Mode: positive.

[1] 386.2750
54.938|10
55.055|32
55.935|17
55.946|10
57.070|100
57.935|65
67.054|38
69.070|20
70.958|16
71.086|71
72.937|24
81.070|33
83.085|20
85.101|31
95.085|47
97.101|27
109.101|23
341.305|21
Low-mass fragments fit 109.101 C8H13+, 97.101 C7H13+, 95.085 C7H11+, 85.101 C6H13+, 83.085 C6H11+, 81.070 C6H9+, 71.086 C5H11+, 69.070 C5H9+, 67.054 C5H7+, 57.070 C4H9+, 55.055 C4H7+. Formula: undetermined. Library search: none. Retention 769 s.

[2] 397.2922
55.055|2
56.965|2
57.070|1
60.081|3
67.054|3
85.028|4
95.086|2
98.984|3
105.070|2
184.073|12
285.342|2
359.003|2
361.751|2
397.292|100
Low-mass fragments fit 105.070 C8H9+, 95.086 C7H11+, 85.028 C4H5O2+, 67.054 C5H7+, 60.081 C3H10N+, 57.070 C4H9+, 55.055 C4H7+. Formula: undetermined. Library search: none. Retention 770 s.

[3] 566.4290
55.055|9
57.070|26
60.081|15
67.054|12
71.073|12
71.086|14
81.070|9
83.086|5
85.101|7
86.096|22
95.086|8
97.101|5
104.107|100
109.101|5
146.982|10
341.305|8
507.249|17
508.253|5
Low-mass fragments fit 109.101 C8H13+, 104.107 C5H14NO+, 97.101 C7H13+, 95.086 C7H11+, 86.096 C5H12N+, 85.101 C6H13+, 81.070 C6H9+, 71.086 C5H11+, 67.054 C5H7+, 60.081 C3H10N+, 57.070 C4H9+, 55.055 C4H7+. Formula: undetermined. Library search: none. Retention 771 s.

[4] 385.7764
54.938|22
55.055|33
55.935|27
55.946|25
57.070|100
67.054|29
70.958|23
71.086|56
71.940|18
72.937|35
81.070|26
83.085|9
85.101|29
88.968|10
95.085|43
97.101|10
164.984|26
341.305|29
Low-mass fragments fit 97.101 C7H13+, 95.085 C7H11+, 85.101 C6H13+, 83.085 C6H11+, 81.070 C6H9+, 71.086 C5H11+, 67.054 C5H7+, 57.070 C4H9+, 55.055 C4H7+. Formula: undetermined. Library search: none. Retention 777 s.

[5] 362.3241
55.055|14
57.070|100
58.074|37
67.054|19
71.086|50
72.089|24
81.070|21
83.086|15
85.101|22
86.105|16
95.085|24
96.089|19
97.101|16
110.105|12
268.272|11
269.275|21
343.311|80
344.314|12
Low-mass fragments fit 97.101 C7H13+, 95.085 C7H11+, 85.101 C6H13+, 83.086 C6H11+, 81.070 C6H9+, 71.086 C5H11+, 67.054 C5H7+, 57.070 C4H9+, 55.055 C4H7+. Formula: undetermined. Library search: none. Retention 777 s.

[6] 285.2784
53.003|7
55.055|25 [C4H7+]
56.075|5
57.070|100 [C4H9+]
57.935|10
58.073|6
67.054|5 [C5H7+]
69.070|14 [C5H9+]
71.086|31 [C5H11+]
85.101|7 [C6H13+]
89.060|11
95.085|7 [C7H11+]
201.186|6 [C12H25O2+ (C6H12 lost)]
254.719|6
275.116|7
285.279|57 [C18H37O2+ precursor]
[M+H]+ of C18H36O2; probably stearic acid, CCCCCCCCCCCCCCCCCC(=O)O or a near isomer. Class: Fatty Acyls. Estimated probability 0.78. Retention 777 s.
Chance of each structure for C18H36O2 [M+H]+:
stearic acid, CCCCCCCCCCCCCCCCCC(=O)O: 49%
ethyl hexadecanoate, CCCCCCCCCCCCCCCC(=O)OCC: 6%
something else: 45%

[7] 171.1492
50.015|4
53.002|5 [C3HO+]
53.039|5 [C4H5+]
55.055|49 [C4H7+]
56.965|100
68.096|3
69.070|4
72.044|57 [C3H6NO+ (C6H13N lost)]
74.952|4
83.086|5 [C6H11+ (C3H8N2O lost)]
89.071|22 [C3H9N2O+ (C6H10 lost)]
93.058|6
130.146|3
131.001|4
149.012|20
167.022|4
171.149|28 [C9H19N2O+ precursor]
Ion formula probably C9H19N2O+. Estimated probability 0.66. Retention 779 s.
Chance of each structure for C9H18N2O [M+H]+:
3-Cyclohexyl-1,1-dimethylurea, CN(C)C(=O)NC1CCCCC1: 41%
something else: 59%

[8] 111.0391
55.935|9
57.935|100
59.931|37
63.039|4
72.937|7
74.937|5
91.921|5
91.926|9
Reads as inorganic or metal-containing ion. Estimated probability 0.80. Retention 781 s.

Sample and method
Organism or sample type: Homo sapiens
Mass spectrometer: Q Exactive
This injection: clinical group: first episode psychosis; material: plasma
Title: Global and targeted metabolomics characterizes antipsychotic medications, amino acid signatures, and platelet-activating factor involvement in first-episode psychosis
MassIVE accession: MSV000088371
